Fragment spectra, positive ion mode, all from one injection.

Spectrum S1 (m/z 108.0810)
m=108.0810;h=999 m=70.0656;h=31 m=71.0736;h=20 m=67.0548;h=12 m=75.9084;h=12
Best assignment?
Best ion formula, uncertain: C7H10N+. RT 11.3 min. Collision energy 35.
Chance of each structure for C7H9N [M+H]+: 18% 4-(cyclobuten-1-yl)-2,3-dihydroazete, C1=C(C2=NCC2)CC1; 7% 1,4-dihydroazocine, C1=CCC=CNC=C1; 3% N-methylhexa-1,3,4-trien-1-imine, CC=C=CC=C=NC; 72% something else
Assigned peaks: 67.0548 C5H7+ loss of C2H3N; 70.0656 C4H8N+ loss of C3H2; 108.0810 C7H10N+ precursor

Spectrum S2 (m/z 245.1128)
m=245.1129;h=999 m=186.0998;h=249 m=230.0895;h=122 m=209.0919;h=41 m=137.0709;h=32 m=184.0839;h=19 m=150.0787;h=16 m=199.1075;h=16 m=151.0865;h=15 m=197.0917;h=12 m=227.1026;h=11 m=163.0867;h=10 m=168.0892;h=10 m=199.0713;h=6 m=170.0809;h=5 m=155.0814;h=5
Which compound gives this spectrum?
Likely Palythine, COC1=C(NCC(=O)O)CC(O)(CO)CC1=N (C10H16N2O5, [M+H]+). Class: Carboxylic acids and derivatives. RT 11.3 min. Collision energy 35.
Chance of each structure for C10H16N2O5 [M+H]+: 79% Palythine, COC1=C(NCC(=O)O)CC(O)(CO)CC1=N; 21% something else
Assigned peaks: 137.0709 C7H9N2O+; 151.0865 C8H11N2O+ loss of C2H6O4; 197.0917 C9H13N2O3+ loss of CH4O2; 199.1075 C9H15N2O3+ loss of CH2O2; 209.0919 C10H13N2O3+ loss of 2 H2O; 227.1026 C10H15N2O4+ loss of H2O; 230.0895 C9H14N2O5+•; 245.1129 C10H17N2O5+ precursor

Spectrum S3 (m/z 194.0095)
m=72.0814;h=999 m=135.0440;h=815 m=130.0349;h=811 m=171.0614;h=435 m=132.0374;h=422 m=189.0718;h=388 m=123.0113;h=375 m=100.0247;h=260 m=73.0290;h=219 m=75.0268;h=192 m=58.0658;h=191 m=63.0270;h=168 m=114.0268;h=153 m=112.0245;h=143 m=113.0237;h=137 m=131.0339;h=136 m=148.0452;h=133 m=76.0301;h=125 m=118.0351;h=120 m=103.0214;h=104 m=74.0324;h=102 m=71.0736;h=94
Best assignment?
No annotation. RT 11.3 min. Collision energy 35.

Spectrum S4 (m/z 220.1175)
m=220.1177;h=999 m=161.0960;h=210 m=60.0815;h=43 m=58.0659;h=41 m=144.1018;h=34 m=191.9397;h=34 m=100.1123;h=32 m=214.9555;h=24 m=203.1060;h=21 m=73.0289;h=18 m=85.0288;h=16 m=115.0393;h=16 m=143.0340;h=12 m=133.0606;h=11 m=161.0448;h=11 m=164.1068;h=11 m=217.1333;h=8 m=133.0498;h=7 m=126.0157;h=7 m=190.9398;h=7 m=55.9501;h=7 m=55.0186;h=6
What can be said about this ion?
Composition C9H18NO5+; not identified further. This ion alone may not settle the call. RT 11.4 min. Collision energy 35.

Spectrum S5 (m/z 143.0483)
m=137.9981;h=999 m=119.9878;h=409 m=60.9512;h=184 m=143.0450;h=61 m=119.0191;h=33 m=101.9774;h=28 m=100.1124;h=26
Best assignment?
Composition C2H11N2O3S+; not identified further. This ion alone may not settle the call. Some main peaks are unassigned, so the spectrum may be mixed. The spectrum may be mixed. RT 11.4 min. Collision energy 35.

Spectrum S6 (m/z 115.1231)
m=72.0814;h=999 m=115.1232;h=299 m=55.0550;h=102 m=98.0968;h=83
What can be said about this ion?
C6H15N2+; most likely C6H14N2 as [M+H]+. No structure assigned. RT 11.4 min. Collision energy 35.
Chance of each structure for C6H14N2 [M+H]+: 5% 2,4,5-trimethylimidazolidine, CC1NC(C)C(C)N1; 4% 2-methyl-1,3-diazepane, CC1NCCCCN1; 4% N'-ethenylbutane-1,4-diamine, C=CNCCCCN; 3% 2-(aziridin-1-yl)-2-methylpropan-1-amine, CC(C)(CN)N1CC1; 84% something else
Assigned peaks: 55.0550 C4H7+ loss of C2H8N2; 72.0814 C4H10N+ loss of C2H5N; 98.0968 C6H12N+ loss of NH3; 115.1232 C6H15N2+ precursor

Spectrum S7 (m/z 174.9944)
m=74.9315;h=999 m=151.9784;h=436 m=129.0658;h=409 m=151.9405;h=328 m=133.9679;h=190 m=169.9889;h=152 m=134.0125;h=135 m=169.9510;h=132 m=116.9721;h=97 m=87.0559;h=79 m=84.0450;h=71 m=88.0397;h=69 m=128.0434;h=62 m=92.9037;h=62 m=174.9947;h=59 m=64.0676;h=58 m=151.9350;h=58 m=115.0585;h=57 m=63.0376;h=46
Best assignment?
Likely inorganic or metal-containing ion. RT 11.4 min. Collision energy 35.

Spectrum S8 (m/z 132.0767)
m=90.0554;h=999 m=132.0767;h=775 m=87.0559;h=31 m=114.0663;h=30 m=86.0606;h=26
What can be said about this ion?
Likely Creatine, CN(CC(=O)O)C(=N)N (C4H9N3O2, [M+H]+). RT 11.4 min. Collision energy 35.
Chance of each structure for C4H9N3O2 [M+H]+: 85% Creatine, CN(CC(=O)O)C(=N)N; 15% something else
Assigned peaks: 90.0554 C3H8NO2+ loss of CH2N2; 132.0767 C4H10N3O2+ precursor

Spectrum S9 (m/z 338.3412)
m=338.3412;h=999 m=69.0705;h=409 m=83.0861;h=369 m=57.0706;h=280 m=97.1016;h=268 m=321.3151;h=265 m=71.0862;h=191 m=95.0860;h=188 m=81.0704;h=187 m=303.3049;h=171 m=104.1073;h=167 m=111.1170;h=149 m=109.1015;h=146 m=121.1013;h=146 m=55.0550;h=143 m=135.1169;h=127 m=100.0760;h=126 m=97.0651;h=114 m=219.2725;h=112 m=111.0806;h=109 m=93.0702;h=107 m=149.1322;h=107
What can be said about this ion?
C22H44NO+; most likely C22H43NO as [M+H]+. No structure assigned. RT 11.5 min. Collision energy 35.
Assigned peaks: 55.0550 C4H7+; 57.0706 C4H9+; 69.0705 C5H9+; 71.0862 C5H11+; 81.0704 C6H9+; 83.0861 C6H11+; 93.0702 C7H9+; 95.0860 C7H11+; 97.0651 C6H9O+; 97.1016 C7H13+; 100.0760 C5H10NO+; 104.1073 C5H14NO+; 109.1015 C8H13+; 111.0806 C7H11O+; 111.1170 C8H15+; 121.1013 C9H13+; 135.1169 C10H15+; 149.1322 C11H17+; 303.3049 C22H39+ loss of H2O + NH3; 321.3151 C22H41O+ loss of NH3; 338.3412 C22H44NO+ precursor

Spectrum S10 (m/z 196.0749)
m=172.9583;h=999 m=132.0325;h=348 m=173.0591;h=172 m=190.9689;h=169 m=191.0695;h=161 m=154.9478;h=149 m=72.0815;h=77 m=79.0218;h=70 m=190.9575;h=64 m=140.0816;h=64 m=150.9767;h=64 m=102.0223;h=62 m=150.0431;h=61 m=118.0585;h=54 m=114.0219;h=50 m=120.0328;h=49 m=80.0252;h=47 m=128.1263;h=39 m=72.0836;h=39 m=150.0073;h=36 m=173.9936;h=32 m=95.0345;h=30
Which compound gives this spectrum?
Small ions: 72.0815 C4H10N+. The spectrum may be mixed. RT 11.5 min. Collision energy 35.

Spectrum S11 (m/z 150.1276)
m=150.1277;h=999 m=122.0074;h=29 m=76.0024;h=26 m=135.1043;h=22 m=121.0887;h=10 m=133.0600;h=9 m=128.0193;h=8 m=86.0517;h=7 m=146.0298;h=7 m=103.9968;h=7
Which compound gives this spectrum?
Composition C10H16N+; not identified further. RT 11.5 min. Collision energy 35.

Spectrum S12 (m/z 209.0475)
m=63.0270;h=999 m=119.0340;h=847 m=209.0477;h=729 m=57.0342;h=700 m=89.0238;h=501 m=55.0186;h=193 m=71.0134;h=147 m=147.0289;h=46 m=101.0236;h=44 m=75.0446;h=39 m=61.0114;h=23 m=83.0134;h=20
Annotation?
Best ion formula, uncertain: C7H13O5S+. RT 11.6 min. Collision energy 35.
Chance of each structure for C7H13O5S [M]+: 9% C[S+](C)CC(C(=O)O)C(O)C(=O)O (in silico); 7% C[S+](C)CC(O)C(O)C(=O)C(=O)O (in silico); 84% something else
Assigned peaks: 55.0186 C3H3O+; 57.0342 C3H5O+; 63.0270 C2H7S+; 71.0134 C3H3O2+; 89.0238 C3H5O3+; 101.0236 C4H5O3+; 119.0340 C4H7O4+ loss of C3H6OS; 147.0289 C5H7O5+ loss of C2H6S; 209.0477 C7H13O5S+ precursor

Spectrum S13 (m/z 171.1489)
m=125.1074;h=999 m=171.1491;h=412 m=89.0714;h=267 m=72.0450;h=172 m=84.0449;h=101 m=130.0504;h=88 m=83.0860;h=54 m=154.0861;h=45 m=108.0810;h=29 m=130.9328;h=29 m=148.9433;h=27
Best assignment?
C9H19N2O+; most likely C9H18N2O as [M+H]+. No structure assigned. The spectrum may be mixed. RT 11.6 min. Collision energy 35.
Assigned peaks: 72.0450 C3H6NO+ loss of C6H13N; 83.0860 C6H11+ loss of C3H8N2O; 84.0449 C4H6NO+ loss of C5H13N; 89.0714 C3H9N2O+ loss of C6H10; 125.1074 C7H13N2+ loss of C2H6O; 171.1491 C9H19N2O+ precursor

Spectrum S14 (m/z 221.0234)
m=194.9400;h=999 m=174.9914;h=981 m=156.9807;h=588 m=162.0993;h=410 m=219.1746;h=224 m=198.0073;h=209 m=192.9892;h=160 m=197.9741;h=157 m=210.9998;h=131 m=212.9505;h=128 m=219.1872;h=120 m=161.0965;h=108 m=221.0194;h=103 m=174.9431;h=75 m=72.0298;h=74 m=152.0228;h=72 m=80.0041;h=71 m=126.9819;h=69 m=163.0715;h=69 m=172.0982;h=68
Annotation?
Likely inorganic or metal-containing ion. RT 11.6 min. Collision energy 35.

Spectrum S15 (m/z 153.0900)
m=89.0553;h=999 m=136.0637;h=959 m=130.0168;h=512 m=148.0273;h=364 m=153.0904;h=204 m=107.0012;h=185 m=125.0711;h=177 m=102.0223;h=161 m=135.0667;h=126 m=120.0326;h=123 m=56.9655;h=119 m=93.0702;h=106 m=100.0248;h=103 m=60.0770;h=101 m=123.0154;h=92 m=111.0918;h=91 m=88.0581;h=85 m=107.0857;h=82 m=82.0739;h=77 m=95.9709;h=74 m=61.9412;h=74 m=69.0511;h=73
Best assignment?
Neutral losses: NH3 to 136.0637, C2H4O2 to 93.0702. Small ions: 125.0711 C6H9N2O+, 111.0918 C6H11N2+, 107.0857 C8H11+, 93.0702 C7H9+. RT 11.6 min. Collision energy 35.

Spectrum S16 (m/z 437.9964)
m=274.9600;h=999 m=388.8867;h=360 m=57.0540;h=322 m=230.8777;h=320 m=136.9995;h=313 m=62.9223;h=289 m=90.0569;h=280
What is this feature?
Likely inorganic or metal-containing ion. RT 11.7 min. Collision energy 35.

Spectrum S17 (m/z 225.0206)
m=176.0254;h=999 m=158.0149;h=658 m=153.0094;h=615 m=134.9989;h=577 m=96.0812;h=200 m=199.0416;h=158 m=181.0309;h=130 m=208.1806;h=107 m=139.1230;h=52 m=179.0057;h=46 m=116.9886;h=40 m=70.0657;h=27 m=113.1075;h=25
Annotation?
Neutral losses: CO2 to 181.0309. RT 11.7 min. Collision energy 35.

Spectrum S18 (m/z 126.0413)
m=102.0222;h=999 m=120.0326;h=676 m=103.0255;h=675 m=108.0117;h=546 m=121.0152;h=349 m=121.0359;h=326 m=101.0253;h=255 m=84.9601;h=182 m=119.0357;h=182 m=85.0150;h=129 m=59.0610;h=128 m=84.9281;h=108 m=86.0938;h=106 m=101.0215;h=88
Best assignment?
Small ions: 59.0610 C2H7N2+. The spectrum may be mixed. RT 11.7 min. Collision energy 35.

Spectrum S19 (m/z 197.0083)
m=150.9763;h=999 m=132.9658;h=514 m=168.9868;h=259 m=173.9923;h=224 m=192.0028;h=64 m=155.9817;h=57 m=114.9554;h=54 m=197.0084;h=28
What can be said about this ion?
Likely inorganic or metal-containing ion. RT 11.7 min. Collision energy 35.

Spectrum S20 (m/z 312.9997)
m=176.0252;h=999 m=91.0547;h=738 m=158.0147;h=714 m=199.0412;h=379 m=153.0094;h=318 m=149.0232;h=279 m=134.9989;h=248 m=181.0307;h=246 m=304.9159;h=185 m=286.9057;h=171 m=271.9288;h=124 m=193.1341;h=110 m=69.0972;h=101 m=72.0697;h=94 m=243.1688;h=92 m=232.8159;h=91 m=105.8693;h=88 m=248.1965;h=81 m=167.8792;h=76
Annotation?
Small ions: 149.0232 C8H5O3+, 91.0547 C7H7+. RT 11.7 min. Collision energy 35.

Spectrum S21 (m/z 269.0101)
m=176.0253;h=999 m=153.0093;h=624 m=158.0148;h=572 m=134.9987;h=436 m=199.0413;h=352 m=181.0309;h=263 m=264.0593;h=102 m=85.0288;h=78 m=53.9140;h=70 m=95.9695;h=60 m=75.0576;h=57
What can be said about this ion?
Likely metal adduct ion. RT 11.7 min. Collision energy 35.

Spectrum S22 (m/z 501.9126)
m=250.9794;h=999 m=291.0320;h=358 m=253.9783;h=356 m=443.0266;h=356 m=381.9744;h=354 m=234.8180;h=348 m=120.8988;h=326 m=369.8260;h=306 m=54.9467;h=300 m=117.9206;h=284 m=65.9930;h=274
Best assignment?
Likely inorganic or metal-containing ion. RT 11.7 min. Collision energy 35.

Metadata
Instrument: Q Exactive
Study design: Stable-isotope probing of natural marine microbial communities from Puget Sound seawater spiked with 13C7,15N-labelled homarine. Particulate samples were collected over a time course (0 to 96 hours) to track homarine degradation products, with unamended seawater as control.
Sample: time: 48 hours; treatment: 13C7,15N-labelled homarine; setting: Puget Sound seawater, 8 m depth, summer; material: marine particulate matter on filter; latitude and longitude as deposited: 48.15 N, 123.01 W; dose: 90 nM; method: HILIC positive mode DDA
Dataset: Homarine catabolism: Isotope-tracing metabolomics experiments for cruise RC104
